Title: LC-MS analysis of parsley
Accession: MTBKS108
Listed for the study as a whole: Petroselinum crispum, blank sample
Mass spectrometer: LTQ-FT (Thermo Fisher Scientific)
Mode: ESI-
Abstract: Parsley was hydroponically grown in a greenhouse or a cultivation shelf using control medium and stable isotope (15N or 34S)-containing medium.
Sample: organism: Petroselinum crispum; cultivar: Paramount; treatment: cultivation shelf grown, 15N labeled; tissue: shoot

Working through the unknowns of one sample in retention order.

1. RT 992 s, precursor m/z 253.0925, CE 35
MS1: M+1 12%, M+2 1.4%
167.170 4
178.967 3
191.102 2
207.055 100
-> Ion formula probably C9H17O8-. Some main peaks are unassigned, so the spectrum may be mixed.

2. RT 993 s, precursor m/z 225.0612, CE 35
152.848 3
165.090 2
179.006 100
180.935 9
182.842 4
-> Ion formula probably C7H13O8-. A better scan would help confirm this. Some main peaks are unassigned, so the spectrum may be mixed. The spectrum may be mixed.

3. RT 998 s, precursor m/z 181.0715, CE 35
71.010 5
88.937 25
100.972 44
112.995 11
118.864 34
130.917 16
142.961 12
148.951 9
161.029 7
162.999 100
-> Ion formula probably C6H13O6-. Some main peaks are unassigned, so the spectrum may be mixed. The spectrum may be mixed.

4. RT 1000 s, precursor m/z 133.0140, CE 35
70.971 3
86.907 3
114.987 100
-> Ion formula probably C4H5O5-. Some main peaks are unassigned, so the spectrum may be mixed.

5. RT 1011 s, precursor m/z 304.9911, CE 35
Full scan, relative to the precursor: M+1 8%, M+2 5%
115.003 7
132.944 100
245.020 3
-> Likely inorganic or metal-containing ion. A better scan would help confirm this. Estimated probability 0.78.

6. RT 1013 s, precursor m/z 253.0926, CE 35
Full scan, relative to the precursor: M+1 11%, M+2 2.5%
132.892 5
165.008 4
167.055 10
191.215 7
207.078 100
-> Ion formula probably C9H17O8-. A better scan would help confirm this. Some main peaks are unassigned, so the spectrum may be mixed.

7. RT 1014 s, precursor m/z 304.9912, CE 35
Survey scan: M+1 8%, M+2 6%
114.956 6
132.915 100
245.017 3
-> Likely inorganic or metal-containing ion. Estimated probability 0.80.

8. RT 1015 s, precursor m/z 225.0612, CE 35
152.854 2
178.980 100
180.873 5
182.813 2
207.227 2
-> Composition C7H13O8-; not identified further. A better scan would help confirm this. Some main peaks are unassigned, so the spectrum may be mixed. The spectrum may be mixed.

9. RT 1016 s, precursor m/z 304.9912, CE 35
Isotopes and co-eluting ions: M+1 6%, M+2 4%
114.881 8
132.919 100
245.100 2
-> Likely inorganic or metal-containing ion. A better scan would help confirm this. Estimated probability 0.78.

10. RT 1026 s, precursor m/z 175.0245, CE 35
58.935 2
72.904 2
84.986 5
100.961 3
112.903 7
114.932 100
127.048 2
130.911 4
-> Ion formula probably C6H7O6-. A better scan would help confirm this. Some main peaks are unassigned, so the spectrum may be mixed. The spectrum may be mixed.

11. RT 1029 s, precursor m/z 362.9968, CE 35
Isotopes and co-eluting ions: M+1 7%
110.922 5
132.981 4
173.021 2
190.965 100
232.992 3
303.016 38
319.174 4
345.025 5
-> Likely inorganic or metal-containing ion. A better scan would help confirm this. Estimated probability 0.78.

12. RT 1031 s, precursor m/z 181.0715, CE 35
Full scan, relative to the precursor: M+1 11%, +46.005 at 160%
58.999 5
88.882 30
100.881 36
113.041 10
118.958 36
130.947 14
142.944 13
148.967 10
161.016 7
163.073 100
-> Ion formula probably C6H13O6-. Some main peaks are unassigned, so the spectrum may be mixed.

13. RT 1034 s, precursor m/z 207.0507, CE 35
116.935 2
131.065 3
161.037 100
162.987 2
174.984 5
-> Ion formula probably C7H11O7-. Some main peaks are unassigned, so the spectrum may be mixed.

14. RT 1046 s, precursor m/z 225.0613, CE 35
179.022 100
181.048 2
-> Composition C7H13O8-; not identified further. A better scan would help confirm this. Some main peaks are unassigned, so the spectrum may be mixed. The spectrum may be mixed.

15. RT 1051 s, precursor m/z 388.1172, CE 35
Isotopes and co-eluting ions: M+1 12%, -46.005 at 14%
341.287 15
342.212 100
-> Ion formula probably C13H23O13-. The selected precursor is its M+1 isotope peak.

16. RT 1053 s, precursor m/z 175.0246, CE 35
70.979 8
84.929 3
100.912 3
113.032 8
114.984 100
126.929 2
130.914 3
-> Ion formula probably C6H7O6-. A better scan would help confirm this. Some main peaks are unassigned, so the spectrum may be mixed.

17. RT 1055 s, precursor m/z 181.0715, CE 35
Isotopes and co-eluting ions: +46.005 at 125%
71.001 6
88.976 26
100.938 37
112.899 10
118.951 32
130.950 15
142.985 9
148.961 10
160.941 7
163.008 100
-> Ion formula probably C6H13O6-. A better scan would help confirm this. Some main peaks are unassigned, so the spectrum may be mixed.

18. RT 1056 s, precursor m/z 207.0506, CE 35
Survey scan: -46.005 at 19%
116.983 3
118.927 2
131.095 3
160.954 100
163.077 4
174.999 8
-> Ion formula probably C7H11O7-. Some main peaks are unassigned, so the spectrum may be mixed.

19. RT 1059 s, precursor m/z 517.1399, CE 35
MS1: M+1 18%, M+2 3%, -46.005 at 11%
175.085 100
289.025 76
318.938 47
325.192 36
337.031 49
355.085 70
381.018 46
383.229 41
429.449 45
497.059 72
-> Ion formula probably C18H29O17-. A better scan would help confirm this. Some main peaks are unassigned, so the spectrum may be mixed.

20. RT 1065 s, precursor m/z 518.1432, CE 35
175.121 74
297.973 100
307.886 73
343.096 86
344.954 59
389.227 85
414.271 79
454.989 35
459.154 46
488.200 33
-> Ion formula probably C18H29O17-. The selected precursor is its M+1 isotope peak. The spectrum may be mixed.

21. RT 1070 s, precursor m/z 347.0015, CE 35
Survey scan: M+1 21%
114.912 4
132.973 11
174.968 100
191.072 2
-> Likely inorganic or metal-containing ion. Estimated probability 0.80.

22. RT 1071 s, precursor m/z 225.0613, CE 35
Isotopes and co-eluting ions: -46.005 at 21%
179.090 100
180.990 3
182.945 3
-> Ion formula probably C7H13O8-. A better scan would help confirm this. Some main peaks are unassigned, so the spectrum may be mixed.

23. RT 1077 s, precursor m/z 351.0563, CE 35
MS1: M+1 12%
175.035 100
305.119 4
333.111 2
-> Ion formula probably C12H15O12-. A better scan would help confirm this. Some main peaks are unassigned, so the spectrum may be mixed.

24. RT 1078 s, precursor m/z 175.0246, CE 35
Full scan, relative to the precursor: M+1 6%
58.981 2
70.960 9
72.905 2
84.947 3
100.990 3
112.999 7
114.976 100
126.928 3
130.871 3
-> Ion formula probably C6H7O6-. A better scan would help confirm this. Some main peaks are unassigned, so the spectrum may be mixed.

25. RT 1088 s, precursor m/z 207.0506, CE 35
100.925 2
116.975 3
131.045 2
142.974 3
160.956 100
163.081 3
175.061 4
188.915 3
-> Ion formula probably C7H11O7-. A better scan would help confirm this. Some main peaks are unassigned, so the spectrum may be mixed. The spectrum may be mixed.

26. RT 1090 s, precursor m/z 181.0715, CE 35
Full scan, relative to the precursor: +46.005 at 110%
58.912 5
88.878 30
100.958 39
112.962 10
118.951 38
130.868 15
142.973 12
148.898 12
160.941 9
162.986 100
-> Ion formula probably C6H13O6-. Some main peaks are unassigned, so the spectrum may be mixed.

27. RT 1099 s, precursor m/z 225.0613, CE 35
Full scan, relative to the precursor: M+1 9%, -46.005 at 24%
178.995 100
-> Ion formula probably C7H13O8-. A better scan would help confirm this. Some main peaks are unassigned, so the spectrum may be mixed.

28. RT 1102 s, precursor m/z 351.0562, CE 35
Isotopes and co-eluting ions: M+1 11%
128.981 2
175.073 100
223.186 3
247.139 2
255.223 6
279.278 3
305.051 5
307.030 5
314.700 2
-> Ion formula probably C12H15O12-. Another ion of the same compound would help confirm this. Some main peaks are unassigned, so the spectrum may be mixed.

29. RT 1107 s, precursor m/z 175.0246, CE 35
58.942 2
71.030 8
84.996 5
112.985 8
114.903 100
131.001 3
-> Ion formula probably C6H7O6-. Some main peaks are unassigned, so the spectrum may be mixed. The spectrum may be mixed.

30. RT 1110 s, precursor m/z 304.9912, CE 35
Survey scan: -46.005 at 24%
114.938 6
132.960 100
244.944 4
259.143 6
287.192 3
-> Likely inorganic or metal-containing ion. Estimated probability 0.65.

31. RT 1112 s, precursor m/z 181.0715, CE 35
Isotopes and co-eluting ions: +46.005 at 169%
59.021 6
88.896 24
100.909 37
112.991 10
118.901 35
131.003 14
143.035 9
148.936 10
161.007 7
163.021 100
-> Ion formula probably C6H13O6-. Some main peaks are unassigned, so the spectrum may be mixed.

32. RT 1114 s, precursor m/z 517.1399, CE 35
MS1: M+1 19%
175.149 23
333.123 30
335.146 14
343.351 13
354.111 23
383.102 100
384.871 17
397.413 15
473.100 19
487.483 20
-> Ion formula probably C18H29O17-. A better scan would help confirm this.

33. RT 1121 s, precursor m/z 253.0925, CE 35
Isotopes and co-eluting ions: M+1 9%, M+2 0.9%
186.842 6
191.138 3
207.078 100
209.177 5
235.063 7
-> Ion formula probably C9H17O8-. A better scan would help confirm this. Some main peaks are unassigned, so the spectrum may be mixed.

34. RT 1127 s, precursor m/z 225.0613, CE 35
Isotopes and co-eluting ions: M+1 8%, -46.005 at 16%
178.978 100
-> Ion formula probably C7H13O8-. Some main peaks are unassigned, so the spectrum may be mixed.
